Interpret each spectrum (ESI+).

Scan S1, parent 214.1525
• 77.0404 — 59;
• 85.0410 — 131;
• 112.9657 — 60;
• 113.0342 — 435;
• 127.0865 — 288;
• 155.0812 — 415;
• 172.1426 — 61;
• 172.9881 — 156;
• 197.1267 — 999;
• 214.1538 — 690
Mass differences fit NH3 to 197.1267. RT = 12.5 min

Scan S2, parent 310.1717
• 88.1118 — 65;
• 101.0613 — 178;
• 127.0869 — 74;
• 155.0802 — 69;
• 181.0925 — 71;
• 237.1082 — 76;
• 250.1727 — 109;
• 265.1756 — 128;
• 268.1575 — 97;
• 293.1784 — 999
Fragments with one fitting formula: 127.0869 C6H11N2O+, 88.1118 C5H14N+. RT = 12.6 min

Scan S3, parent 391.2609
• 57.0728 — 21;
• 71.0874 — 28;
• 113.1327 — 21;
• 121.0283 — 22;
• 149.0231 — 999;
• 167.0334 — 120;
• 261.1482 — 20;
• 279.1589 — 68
Ranked ion formulas (unconfirmed): C19H39N2O4S+, score 0.24. RT = 12.9 min

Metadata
Source: Homo sapiens
Sample: material: plasma
Title: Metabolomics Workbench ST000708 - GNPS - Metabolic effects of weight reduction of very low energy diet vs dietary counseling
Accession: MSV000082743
